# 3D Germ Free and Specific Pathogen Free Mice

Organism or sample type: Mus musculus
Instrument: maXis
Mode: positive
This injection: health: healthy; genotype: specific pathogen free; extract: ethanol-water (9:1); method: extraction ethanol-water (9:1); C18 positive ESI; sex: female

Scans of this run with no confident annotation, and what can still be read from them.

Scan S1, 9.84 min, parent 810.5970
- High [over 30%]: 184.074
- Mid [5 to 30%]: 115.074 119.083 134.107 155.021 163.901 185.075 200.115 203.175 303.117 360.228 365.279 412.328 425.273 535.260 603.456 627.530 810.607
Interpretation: Probably PC 38:4, C46H84NO8P, as [M+H]+.
Peak assignments: 810.607 precursor | 603.456 C37H64O4P+ | 360.228 C18H35NO4P+

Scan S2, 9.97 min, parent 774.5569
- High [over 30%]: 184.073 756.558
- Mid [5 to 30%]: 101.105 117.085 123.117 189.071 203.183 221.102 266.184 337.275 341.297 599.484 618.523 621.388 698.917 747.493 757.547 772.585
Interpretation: Low-mass fragments fit 123.117 C9H15+. Formula: undetermined. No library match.

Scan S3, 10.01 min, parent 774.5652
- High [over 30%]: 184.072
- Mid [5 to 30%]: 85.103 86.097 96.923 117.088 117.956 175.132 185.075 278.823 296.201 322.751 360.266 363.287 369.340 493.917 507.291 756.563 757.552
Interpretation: Best ion formula, uncertain: C42H81NO9P+.

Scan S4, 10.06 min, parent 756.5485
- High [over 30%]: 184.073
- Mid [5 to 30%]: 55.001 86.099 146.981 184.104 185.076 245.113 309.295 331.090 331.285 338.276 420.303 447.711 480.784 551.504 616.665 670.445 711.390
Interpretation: Probably PC 34:3, C42H78NO8P, as [M+H]+.
Peak assignments: 670.445 C36H65NO8P+ (C6H14 lost) | 551.504 C35H67O4+ | 331.285 C19H39O4+

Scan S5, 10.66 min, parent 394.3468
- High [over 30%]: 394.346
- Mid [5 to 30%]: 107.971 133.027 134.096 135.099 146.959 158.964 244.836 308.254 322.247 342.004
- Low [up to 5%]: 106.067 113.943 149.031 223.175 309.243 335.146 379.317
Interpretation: Best ion formula, uncertain: C28H44N+.

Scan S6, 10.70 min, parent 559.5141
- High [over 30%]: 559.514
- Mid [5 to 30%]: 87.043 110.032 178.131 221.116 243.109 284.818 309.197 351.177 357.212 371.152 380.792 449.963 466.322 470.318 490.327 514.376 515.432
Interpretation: Best ion formula, uncertain: C34H68N2NaO2+. This ion alone may not settle the call.

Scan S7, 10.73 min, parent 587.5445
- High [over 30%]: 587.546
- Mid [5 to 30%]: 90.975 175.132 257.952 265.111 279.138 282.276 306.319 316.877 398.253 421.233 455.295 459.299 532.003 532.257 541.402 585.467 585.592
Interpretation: Best ion formula, uncertain: C36H72N2NaO2+. This ion alone may not settle the call.

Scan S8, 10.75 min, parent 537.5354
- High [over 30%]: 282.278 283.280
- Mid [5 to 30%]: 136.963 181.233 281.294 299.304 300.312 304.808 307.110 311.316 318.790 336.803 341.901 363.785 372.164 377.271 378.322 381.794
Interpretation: Ion C34H69N2O2+, likely [M+H]+ of C34H68N2O2; structure open.
Candidates for C34H68N2O2 [M+H]+, with the chance of each: N-[2-(hexadecanoylamino)ethyl]hexadecanamide, CCCCCCCCCCCCCCCC(=O)NCCNC(=O)CCCCCCCCCCCCCCC: 0.38 | 2-hexyl-N-[2-(2-hexyldecanoylamino)ethyl]decanamide, CCCCCCCCC(CCCCCC)C(=O)NCCNC(=O)C(CCCCCC)CCCCCCCC: 0.03 | not listed: 0.59
Peak assignments: 299.304 C18H39N2O+ | 282.278 C18H36NO+ | 281.294 C18H37N2+

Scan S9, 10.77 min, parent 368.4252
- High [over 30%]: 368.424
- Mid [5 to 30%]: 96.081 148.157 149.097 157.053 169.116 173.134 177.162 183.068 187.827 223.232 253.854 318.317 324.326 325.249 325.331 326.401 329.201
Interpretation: Best ion formula, uncertain: C25H54N+. This scan alone may not settle the call.

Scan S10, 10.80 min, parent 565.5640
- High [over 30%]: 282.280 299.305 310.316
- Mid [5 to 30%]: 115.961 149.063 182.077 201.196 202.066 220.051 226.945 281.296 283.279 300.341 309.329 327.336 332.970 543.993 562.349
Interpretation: Best ion formula, uncertain: C36H73N2O2+. Much of the strong signal is not assigned to this ion.

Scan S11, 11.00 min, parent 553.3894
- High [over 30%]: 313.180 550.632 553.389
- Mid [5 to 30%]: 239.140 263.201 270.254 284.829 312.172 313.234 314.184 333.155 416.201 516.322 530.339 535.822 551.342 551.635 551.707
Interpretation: Best ion formula, uncertain: C33H54NaO5+. This scan alone may not settle the call.

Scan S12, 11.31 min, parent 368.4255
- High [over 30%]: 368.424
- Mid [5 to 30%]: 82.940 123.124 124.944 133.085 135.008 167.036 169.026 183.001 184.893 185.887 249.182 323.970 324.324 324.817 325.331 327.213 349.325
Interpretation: Best ion formula, uncertain: C25H54N+. This scan alone may not settle the call. Much of the strong signal is not assigned to this ion.

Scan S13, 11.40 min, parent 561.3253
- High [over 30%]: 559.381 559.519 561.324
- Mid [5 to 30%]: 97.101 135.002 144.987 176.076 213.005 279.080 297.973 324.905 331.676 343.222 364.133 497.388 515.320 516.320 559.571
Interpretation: Precursor loses CH2O2 to 515.320. Low-mass fragments fit 97.101 C7H13+. Formula: undetermined. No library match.

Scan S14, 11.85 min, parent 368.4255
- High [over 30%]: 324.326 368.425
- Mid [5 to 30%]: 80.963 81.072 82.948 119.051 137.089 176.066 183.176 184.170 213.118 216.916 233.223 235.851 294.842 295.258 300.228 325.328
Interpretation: Best ion formula, uncertain: C25H54N+. This scan alone may not settle the call.

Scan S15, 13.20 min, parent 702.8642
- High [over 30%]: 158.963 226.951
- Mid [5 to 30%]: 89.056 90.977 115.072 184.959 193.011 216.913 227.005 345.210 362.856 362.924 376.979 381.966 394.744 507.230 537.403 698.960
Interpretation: Likely salt cluster ion: C10H6O16F6Na9+. This scan alone may not settle the call.

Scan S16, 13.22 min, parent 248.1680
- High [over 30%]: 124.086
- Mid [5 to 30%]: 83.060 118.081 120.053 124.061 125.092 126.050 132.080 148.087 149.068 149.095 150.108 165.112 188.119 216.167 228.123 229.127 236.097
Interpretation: Formula: undetermined. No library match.

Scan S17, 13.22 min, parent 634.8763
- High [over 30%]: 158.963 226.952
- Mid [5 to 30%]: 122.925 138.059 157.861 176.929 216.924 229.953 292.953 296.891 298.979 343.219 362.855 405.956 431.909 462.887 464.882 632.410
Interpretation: Reads as inorganic or metal-containing ion.

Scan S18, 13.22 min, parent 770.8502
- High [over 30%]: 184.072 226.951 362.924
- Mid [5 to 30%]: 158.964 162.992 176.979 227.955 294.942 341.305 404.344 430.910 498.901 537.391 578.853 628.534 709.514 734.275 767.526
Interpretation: Likely salt cluster ion: C11H7O18F6Na10+. This scan alone may not settle the call.

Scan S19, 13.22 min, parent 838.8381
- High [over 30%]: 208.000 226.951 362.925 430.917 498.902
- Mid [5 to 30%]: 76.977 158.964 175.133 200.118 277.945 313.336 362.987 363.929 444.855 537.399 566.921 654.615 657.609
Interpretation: Likely salt cluster ion: C12H12O24Na13+. This scan alone may not settle the call.

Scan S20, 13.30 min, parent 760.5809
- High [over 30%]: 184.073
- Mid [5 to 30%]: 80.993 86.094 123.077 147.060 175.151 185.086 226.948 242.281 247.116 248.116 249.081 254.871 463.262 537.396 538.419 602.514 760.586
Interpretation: A weak lead: PC 34:1, C42H82NO8P, [M+H]+. This scan alone may not settle the call.
